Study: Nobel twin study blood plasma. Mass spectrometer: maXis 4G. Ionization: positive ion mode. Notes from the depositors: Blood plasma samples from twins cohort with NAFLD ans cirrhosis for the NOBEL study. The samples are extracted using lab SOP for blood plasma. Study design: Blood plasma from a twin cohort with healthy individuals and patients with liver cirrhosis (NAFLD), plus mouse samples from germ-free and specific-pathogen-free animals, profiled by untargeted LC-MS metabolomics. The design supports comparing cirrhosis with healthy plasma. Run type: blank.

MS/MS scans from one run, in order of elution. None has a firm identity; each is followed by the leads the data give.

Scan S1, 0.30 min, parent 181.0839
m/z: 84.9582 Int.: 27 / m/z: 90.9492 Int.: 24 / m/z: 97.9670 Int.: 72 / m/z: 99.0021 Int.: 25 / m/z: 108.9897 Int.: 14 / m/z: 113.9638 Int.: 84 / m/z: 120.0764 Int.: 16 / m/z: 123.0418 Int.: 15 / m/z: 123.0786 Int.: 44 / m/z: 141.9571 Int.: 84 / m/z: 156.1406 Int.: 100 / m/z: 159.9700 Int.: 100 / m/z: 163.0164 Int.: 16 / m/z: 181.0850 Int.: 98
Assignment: Likely inorganic or metal-containing ion. A better scan would help confirm this.

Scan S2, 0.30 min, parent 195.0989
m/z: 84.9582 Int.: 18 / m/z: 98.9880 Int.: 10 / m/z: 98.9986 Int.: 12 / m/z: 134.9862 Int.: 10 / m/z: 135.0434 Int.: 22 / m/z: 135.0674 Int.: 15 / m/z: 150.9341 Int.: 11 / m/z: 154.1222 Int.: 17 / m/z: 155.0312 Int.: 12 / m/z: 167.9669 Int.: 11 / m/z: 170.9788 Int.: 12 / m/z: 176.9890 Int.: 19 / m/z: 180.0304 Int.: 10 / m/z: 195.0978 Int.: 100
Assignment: Ion formula probably C9H16NaO3+. A better scan would help confirm this.

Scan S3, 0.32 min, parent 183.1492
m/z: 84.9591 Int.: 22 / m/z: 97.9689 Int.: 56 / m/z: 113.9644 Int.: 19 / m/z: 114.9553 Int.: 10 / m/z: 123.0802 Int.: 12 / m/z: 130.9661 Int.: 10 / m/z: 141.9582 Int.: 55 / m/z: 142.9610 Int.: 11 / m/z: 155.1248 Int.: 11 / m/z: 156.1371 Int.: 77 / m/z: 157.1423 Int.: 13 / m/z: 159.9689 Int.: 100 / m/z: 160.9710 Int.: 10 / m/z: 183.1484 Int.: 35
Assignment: The ion is C10H19N2O+. A better scan would help confirm this. Much of the strong signal is not assigned to this ion.

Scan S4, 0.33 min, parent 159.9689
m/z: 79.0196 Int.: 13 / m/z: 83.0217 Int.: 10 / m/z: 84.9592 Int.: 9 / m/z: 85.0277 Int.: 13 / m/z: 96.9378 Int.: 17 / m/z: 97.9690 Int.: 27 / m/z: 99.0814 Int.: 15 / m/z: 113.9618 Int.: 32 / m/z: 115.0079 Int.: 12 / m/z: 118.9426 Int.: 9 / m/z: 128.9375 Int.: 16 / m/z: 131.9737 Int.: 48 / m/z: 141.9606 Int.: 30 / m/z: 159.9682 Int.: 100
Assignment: Precursor loses CO to 131.9737.

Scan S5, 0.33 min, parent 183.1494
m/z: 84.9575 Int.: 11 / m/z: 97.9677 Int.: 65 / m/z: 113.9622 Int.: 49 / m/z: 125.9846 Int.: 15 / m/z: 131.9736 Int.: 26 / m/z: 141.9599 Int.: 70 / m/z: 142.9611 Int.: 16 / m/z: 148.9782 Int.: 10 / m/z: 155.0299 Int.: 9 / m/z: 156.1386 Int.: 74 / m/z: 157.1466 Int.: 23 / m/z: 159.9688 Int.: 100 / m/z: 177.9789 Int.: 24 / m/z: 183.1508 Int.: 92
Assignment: Likely inorganic or metal-containing ion.

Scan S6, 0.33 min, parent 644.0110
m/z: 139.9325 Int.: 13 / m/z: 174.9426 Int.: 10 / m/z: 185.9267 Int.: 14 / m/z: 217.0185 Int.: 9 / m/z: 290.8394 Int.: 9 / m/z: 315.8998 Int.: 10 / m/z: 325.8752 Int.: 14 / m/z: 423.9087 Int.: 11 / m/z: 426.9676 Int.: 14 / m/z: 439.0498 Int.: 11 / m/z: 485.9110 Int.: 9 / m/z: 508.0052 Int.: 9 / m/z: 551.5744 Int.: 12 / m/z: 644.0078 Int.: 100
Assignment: Likely inorganic or metal-containing ion.

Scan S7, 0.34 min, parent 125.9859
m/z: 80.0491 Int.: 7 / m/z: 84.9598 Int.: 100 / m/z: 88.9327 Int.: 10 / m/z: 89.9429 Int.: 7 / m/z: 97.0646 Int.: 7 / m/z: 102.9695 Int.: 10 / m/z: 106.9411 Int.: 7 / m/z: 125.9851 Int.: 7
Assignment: Reads as calcium adduct ion (CaC3H4NO2+).

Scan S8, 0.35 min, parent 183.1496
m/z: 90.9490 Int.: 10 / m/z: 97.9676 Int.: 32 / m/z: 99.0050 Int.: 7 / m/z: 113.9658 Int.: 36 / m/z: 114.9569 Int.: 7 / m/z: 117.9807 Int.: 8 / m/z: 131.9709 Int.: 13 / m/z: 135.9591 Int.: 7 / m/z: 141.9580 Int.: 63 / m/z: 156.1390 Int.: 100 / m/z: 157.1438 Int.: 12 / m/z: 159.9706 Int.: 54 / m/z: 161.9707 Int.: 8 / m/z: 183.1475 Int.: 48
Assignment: Likely formula C10H18N2O ([M+H]+, ion C10H19N2O+). Much of the strong signal is not assigned to this ion.

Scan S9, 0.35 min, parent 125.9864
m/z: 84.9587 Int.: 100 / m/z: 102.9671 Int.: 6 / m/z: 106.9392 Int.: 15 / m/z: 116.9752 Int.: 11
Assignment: Likely inorganic or metal-containing ion.

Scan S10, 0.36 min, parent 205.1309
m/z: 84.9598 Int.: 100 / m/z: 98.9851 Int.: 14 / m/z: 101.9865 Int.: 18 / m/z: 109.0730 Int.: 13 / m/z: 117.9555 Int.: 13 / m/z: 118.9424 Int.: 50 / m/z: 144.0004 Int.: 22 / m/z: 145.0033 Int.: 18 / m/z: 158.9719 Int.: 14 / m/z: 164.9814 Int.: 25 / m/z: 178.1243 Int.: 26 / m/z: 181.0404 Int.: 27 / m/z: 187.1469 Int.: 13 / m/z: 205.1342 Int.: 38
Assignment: The ion is C10H18N2NaO+. This ion alone may not settle the call. Much of the strong signal is not assigned to this ion.

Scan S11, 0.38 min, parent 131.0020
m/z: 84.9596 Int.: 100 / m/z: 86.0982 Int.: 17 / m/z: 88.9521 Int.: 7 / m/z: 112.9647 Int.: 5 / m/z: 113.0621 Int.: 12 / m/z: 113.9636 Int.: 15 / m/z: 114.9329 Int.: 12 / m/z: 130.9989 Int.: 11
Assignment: Likely inorganic or metal-containing ion.

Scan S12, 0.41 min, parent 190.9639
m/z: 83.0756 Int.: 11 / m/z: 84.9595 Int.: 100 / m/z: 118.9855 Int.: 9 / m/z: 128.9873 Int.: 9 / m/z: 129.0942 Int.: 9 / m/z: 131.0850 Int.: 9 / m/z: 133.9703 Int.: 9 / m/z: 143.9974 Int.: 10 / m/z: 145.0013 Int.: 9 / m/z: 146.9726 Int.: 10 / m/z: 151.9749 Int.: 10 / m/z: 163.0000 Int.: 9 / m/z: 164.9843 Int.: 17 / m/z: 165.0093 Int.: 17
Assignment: No confident match or formula.

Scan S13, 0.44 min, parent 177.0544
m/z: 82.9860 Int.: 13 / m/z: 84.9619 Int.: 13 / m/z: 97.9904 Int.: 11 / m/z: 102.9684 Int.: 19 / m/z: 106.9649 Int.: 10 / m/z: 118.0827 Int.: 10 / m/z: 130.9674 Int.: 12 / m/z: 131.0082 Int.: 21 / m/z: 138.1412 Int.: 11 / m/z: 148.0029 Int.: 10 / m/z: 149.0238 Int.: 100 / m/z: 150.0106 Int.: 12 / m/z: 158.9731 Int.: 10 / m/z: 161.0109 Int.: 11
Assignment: Ion formula probably C10H9O3+. Much of the strong signal is not assigned to this ion.

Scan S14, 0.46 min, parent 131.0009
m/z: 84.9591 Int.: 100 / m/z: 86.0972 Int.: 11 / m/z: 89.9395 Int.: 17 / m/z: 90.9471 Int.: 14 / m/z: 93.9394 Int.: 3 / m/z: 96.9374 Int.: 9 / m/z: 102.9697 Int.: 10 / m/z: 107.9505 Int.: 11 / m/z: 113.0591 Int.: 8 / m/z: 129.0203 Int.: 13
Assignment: Likely inorganic or metal-containing ion.

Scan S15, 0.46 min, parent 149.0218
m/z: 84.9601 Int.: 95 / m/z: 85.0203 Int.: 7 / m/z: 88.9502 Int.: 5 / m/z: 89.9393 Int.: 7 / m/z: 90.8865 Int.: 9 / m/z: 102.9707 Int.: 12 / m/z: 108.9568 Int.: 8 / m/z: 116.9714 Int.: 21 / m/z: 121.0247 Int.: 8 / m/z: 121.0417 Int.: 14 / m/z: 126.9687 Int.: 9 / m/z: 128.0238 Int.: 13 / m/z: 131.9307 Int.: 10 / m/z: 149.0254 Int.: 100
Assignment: Likely inorganic or metal-containing ion.

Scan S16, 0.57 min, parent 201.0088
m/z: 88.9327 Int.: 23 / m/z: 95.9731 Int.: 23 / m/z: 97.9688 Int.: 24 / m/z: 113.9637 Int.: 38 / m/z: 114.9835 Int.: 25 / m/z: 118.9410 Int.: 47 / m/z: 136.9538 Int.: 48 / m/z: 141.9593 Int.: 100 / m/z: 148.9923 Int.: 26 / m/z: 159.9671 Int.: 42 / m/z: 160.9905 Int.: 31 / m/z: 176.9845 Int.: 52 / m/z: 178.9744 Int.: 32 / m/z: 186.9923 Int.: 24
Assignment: Likely inorganic or metal-containing ion.

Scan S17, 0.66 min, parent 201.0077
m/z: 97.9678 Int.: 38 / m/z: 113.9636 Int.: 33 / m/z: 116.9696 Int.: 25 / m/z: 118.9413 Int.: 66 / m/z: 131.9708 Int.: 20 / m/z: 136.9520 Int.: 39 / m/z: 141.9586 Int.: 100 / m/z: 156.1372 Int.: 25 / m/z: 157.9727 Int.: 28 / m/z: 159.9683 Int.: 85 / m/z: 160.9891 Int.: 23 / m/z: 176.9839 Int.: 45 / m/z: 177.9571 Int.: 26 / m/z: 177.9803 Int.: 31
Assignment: Likely inorganic or metal-containing ion.

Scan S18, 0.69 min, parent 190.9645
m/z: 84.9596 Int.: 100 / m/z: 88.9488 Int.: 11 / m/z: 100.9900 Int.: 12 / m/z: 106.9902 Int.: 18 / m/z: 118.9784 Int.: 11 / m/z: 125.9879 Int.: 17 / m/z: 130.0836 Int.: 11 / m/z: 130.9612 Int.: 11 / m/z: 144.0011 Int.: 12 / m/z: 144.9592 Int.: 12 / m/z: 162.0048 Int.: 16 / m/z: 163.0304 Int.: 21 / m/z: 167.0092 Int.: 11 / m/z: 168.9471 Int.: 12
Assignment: Precursor loses CH2O2 to 144.9592.

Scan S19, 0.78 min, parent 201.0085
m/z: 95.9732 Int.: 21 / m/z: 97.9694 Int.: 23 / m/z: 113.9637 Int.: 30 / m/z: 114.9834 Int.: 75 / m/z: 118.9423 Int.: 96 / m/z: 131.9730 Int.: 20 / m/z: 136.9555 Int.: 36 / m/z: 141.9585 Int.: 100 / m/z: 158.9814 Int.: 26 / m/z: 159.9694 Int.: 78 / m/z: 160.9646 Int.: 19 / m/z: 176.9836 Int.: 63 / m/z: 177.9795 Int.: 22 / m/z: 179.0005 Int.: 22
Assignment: Likely inorganic or metal-containing ion.

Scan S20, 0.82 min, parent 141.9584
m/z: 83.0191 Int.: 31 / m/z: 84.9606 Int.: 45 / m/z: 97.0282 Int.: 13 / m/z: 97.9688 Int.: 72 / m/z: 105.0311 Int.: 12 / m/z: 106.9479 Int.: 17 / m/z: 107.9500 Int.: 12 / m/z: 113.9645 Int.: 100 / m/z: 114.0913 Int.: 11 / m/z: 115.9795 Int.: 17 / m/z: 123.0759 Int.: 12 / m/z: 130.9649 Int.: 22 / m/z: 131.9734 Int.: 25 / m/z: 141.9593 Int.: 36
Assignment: Likely inorganic or metal-containing ion.

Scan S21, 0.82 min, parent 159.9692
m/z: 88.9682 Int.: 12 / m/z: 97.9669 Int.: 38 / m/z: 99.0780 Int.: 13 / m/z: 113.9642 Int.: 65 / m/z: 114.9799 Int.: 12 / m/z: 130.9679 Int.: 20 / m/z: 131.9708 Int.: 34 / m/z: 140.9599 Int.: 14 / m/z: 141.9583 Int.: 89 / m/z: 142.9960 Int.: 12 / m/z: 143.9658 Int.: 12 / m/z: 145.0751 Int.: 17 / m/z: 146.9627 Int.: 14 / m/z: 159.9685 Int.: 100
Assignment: Likely inorganic or metal-containing ion.

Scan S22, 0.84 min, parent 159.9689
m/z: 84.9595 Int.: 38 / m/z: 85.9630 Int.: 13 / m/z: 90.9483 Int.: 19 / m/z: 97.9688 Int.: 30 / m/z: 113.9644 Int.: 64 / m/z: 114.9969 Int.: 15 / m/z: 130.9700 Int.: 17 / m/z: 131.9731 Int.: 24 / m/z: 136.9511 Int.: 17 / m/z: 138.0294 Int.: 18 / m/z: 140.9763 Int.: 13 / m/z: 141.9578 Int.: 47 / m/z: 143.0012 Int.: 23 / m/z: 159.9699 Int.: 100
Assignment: Likely inorganic or metal-containing ion.

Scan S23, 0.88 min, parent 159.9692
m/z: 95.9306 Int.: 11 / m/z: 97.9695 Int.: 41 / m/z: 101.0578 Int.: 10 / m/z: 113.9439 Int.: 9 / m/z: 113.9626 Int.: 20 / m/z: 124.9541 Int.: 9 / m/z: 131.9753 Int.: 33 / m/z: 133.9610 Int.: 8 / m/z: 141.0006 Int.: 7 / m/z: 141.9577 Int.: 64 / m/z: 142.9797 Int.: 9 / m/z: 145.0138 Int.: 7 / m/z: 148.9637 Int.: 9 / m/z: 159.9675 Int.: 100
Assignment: Likely inorganic or metal-containing ion.

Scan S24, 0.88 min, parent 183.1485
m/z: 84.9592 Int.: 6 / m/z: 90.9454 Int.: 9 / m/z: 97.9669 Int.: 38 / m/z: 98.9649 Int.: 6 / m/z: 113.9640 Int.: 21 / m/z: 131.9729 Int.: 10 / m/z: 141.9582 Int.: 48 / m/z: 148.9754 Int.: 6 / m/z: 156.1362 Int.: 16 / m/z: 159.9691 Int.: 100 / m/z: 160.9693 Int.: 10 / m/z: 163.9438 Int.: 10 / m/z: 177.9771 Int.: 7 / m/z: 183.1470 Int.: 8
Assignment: Likely inorganic or metal-containing ion.

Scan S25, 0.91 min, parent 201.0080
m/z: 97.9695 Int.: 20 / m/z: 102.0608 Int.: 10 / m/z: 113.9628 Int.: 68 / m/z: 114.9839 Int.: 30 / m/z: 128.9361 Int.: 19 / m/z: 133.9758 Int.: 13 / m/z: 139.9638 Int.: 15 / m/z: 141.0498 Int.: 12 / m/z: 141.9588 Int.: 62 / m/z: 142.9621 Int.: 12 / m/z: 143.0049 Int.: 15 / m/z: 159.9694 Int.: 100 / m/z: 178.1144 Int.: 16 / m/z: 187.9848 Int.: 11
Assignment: Likely inorganic or metal-containing ion.

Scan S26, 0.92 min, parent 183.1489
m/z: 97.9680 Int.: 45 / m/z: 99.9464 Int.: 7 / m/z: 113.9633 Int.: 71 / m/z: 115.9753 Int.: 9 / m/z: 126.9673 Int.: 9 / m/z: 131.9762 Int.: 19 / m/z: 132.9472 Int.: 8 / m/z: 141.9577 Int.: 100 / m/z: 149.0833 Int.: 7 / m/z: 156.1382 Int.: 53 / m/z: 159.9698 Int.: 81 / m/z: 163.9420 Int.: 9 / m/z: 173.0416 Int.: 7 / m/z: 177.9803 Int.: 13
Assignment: Likely inorganic or metal-containing ion.

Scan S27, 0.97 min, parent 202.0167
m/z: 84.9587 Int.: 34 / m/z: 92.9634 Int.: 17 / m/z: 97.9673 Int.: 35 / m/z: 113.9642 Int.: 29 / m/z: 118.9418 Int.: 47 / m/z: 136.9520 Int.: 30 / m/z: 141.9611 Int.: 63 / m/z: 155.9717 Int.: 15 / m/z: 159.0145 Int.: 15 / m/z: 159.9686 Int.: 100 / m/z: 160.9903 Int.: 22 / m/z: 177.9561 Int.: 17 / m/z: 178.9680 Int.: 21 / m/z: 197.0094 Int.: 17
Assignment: Likely inorganic or metal-containing ion.

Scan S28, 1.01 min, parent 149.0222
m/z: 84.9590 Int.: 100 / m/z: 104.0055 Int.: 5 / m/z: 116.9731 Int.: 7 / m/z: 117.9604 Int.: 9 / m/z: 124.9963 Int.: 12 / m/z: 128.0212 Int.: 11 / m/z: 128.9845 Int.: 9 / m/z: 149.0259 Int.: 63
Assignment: Likely inorganic or metal-containing ion.

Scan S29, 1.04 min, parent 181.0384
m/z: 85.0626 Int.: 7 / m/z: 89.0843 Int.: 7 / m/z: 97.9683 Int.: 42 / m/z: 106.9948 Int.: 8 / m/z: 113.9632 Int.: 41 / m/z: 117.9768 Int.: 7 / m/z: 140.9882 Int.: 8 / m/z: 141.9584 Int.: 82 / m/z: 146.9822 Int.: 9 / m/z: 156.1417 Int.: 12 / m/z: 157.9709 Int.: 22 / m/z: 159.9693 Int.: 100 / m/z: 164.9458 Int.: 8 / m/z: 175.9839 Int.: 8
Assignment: Likely inorganic or metal-containing ion.
